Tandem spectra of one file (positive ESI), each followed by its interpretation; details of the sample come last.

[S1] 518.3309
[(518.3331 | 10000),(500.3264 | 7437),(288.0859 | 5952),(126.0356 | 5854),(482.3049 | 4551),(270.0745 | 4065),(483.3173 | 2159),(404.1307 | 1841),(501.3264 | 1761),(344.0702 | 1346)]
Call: Composition C30H48NO4S+; not identified further. A better scan would help confirm this. Observed at 25.3 min.

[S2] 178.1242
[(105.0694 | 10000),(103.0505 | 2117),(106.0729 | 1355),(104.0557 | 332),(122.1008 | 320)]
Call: Ranked ion formulas (unconfirmed): C11H16NO+, score 0.25. Observed at 25.3 min.

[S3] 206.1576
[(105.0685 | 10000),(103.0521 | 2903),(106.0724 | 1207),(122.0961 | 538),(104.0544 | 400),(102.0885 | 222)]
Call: Ranked ion formulas (unconfirmed): C10H24NOS+, score 0.41. Observed at 25.4 min.

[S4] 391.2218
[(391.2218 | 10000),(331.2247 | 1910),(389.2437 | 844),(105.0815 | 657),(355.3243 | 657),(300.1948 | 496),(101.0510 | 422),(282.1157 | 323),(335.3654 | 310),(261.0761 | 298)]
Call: Best ion formula, uncertain: C21H36KO4+. This ion alone may not settle the call. Observed at 26.1 min.

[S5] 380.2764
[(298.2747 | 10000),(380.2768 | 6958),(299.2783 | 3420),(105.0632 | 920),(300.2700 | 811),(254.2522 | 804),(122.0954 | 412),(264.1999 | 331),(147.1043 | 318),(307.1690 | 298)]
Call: Ranked ion formulas (unconfirmed): C22H38NO4+, score 0.11. Observed at 26.4 min.

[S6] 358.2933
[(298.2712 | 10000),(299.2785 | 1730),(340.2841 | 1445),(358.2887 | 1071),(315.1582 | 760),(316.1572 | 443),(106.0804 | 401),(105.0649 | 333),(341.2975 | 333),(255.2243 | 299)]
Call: Best ion formula, uncertain: C20H40NO4+. (p = 0.57). Observed at 26.4 min.
Peak formulas, by exact mass: m/z 340.2841 C20H38NO3+; m/z 298.2712 C18H36NO2+

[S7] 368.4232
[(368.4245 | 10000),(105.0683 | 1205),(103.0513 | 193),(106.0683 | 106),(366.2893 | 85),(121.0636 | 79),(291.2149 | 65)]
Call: Ranked ion formulas (unconfirmed): C25H54N+, score 0.38. Observed at 26.6 min.

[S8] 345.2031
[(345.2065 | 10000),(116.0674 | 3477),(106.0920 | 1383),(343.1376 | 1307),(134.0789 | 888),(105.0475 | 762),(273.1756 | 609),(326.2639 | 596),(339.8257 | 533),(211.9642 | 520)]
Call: Low-mass fragments fit 134.0789 C5H12NO3+. Observed at 26.7 min.

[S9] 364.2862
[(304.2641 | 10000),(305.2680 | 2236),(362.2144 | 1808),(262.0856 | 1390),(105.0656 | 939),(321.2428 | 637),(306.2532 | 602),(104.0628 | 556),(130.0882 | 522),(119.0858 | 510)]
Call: Neutral losses: C2H4O2 to 304.2641. Ranked ion formulas (unconfirmed): C22H38NO3+, score 0.54. The first would be C22H37NO3 as [M+H]+. If C22H38NO3+: fragments: 321.2428 C20H33O3+, 304.2641 C20H34NO+, 119.0858 C9H11+. Observed at 26.8 min.

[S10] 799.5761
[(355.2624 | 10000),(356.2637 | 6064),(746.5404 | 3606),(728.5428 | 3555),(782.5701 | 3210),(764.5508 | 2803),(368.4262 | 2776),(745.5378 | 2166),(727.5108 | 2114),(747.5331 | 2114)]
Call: Best ion formula, uncertain: C48H79O9+. This ion alone may not settle the call. (p = 0.64). Observed at 26.9 min.
Peak formulas, by exact mass: m/z 747.5331 C44H75O9+; m/z 745.5378 C48H73O6+; m/z 727.5108 C44H71O8+; m/z 355.2624 C24H35O2+

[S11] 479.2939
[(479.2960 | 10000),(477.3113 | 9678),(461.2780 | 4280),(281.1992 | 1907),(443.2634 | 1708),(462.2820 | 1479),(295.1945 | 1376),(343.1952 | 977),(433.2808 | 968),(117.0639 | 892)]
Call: Neutral losses: H2O to 461.2780. Low-mass fragments fit 117.0639 C4H9N2O2+. Observed at 27.2 min.

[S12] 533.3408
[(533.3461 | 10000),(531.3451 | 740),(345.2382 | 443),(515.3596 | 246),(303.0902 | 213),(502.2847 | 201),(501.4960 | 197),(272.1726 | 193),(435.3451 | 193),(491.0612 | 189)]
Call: Best ion formula, uncertain: C26H54KO8+. This ion alone may not settle the call. Observed at 27.2 min.

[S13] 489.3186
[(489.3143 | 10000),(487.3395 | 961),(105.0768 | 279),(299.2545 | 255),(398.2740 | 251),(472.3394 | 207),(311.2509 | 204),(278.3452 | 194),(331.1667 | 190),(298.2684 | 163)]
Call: Best ion formula, uncertain: C24H50KO7+. This ion alone may not settle the call. Observed at 27.3 min.

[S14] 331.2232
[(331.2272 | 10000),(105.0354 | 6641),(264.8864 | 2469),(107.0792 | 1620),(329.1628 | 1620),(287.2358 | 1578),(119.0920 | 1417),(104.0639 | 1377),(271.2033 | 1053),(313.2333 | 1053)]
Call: Neutral losses: C2H4O2 to 271.2033. Low-mass fragments fit 107.0792 C3H11N2O2+. Observed at 28.0 min.

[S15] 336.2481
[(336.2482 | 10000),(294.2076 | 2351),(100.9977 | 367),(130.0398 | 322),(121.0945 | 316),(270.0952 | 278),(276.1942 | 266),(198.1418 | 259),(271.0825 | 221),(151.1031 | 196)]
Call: Best ion formula, uncertain: C18H35NNaO3+. This ion alone may not settle the call. Observed at 28.2 min.

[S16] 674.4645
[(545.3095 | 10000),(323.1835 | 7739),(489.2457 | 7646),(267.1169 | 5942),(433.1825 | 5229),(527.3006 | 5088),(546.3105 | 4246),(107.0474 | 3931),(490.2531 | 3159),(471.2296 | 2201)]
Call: Tentatively CC(C)(C)c1cc(CCC(=O)OCC(CO)(CO)COC(=O)CCc2cc(C(C)(C)C)c(O)c(C(C)(C)C)c2)cc(C(C)(C)C)c1O (C39H60O8, [M+NH4]+). Likely class: Benzene and substituted derivatives. (p = 0.70). Observed at 29.0 min.
Peak formulas, by exact mass: m/z 545.3095 C31H45O8+; m/z 489.2457 C27H37O8+; m/z 433.1825 C23H29O8+; m/z 323.1835 C18H27O5+; m/z 267.1169 C21H15+; m/z 107.0474 C7H7O+
Candidates for C39H60O8 [M+NH4]+, with the chance of each: CC(C)(C)c1cc(CCC(=O)OCC(CO)(CO)COC(=O)CCc2cc(C(C)(C)C)c(O)c(C(C)(C)C)c2)cc(C(C)(C)C)c1O, p=70%; not listed, p=30%

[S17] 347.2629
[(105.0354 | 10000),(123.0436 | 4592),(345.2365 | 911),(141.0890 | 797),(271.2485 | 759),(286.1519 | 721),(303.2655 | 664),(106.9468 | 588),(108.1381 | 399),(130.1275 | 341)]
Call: Ranked ion formulas (unconfirmed): C19H39O3S+, score 0.13. Observed at 29.0 min.

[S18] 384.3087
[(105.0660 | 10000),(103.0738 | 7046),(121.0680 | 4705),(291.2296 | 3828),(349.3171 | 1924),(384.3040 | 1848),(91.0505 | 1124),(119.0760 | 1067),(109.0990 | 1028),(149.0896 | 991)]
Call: Low-mass fragments fit 149.0896 C5H13N2O3+. Observed at 29.2 min.

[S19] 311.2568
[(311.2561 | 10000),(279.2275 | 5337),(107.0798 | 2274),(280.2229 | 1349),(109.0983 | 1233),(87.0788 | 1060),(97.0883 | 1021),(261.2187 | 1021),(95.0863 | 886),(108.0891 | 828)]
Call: Neutral losses: CH4O to 279.2275. Low-mass fragments fit 95.0863 C7H11+. Observed at 29.3 min.

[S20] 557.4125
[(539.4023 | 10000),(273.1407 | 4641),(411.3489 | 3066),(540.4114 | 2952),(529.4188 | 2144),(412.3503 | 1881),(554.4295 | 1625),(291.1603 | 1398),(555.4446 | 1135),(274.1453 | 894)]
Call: Neutral losses: H2O to 539.4023, CO to 529.4188, C6H10O4 to 411.3489. Ranked ion formulas (unconfirmed): C30H57N2O7+, score 0.18. Observed at 29.5 min.

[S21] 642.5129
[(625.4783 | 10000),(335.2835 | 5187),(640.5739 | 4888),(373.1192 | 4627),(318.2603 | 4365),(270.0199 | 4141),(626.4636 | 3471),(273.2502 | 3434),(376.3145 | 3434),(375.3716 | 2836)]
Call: Neutral losses: NH3 to 625.4783. Observed at 29.8 min.

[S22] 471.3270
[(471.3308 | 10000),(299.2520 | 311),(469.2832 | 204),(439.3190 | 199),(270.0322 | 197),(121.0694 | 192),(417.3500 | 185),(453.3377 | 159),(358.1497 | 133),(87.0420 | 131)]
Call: Low-mass fragments fit 87.0420 C4H7O2+. Observed at 30.0 min.

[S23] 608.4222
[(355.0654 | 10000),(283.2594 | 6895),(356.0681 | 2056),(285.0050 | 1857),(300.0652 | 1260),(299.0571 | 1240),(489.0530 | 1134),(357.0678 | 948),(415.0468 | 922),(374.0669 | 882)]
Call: Reads as siloxane background ion. (p = 0.95). Observed at 30.0 min.

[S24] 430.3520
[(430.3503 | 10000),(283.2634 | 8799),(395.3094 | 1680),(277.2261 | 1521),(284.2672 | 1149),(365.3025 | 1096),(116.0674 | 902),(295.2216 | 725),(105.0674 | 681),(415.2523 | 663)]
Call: Neutral losses: H2O + NH3 to 395.3094. Ranked ion formulas (unconfirmed): C24H48NO5+, score 0.58. If C24H48NO5+: main product ions: 395.3094 C24H43O4+, 365.3025 C23H41O3+, 283.2634 C18H35O2+. Observed at 30.9 min.

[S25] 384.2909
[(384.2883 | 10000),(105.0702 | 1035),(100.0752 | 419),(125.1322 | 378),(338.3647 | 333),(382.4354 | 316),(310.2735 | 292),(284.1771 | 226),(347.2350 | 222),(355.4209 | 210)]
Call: Best ion formula, uncertain: C25H38NO2+. Observed at 31.2 min.

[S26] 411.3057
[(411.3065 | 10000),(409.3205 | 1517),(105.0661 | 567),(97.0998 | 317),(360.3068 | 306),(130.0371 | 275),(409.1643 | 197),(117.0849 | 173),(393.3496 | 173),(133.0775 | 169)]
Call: Low-mass fragments fit 97.0998 C7H13+. Observed at 31.5 min.

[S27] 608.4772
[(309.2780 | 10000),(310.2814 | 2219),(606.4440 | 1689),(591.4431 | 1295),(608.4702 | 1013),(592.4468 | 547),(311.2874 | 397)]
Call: Likely formula C32H62O9 ([M+NH4]+, ion C32H66NO9+). Likely class: Fatty Acyls. A better scan would help confirm this. (p = 0.84). Observed at 31.6 min.
Peak formulas, by exact mass: m/z 608.4702 precursor; m/z 591.4431 C32H63O9+; m/z 309.2780 C20H37O2+
Candidates for C32H62O9 [M+NH4]+, with the chance of each: CCCCCCCCC=CCCCCCCCC(=O)OCCOCCOCCOCCOCCOCCOCCO (in silico), p=14%; not listed, p=86%

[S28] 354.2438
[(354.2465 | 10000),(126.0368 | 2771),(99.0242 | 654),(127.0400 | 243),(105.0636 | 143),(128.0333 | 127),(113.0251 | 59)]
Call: Likely formula C20H35NO2S ([M+H]+, ion C20H36NO2S+). (p = 0.76). Observed at 32.4 min.
Peak formulas, by exact mass: m/z 354.2465 precursor; m/z 126.0368 C6H8NS+
Candidates for C20H35NO2S [M+H]+, with the chance of each: CCCCCCCCCCCCCC(=O)OCCc1scnc1C (in silico), p=21%; not listed, p=79%

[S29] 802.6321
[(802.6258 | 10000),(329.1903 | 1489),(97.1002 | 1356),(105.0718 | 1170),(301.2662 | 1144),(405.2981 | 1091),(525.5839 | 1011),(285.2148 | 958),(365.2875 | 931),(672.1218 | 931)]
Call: Low-mass fragments fit 97.1002 C7H13+. Observed at 32.9 min.

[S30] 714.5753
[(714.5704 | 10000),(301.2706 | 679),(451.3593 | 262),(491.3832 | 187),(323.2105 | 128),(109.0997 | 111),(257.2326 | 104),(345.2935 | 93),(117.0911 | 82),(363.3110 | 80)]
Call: Ranked ion formulas (unconfirmed): C41H81NO6P+, score 0.13. Observed at 33.2 min.

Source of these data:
Sample origin: Bacteria (unidentified marine isolate)
Instrument: micrOTOF-Q II
Preparation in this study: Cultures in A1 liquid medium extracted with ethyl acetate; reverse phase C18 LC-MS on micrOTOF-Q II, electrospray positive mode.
Sample metadata: extract: ethyl acetate; method: C18 reverse phase, ESI positive, micrOTOF-Q II; medium: A1 liquid medium; material: bacterial culture extract; insecticidal activity class: C
Dataset: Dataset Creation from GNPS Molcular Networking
Keywords: Marine, Bacteria
Repository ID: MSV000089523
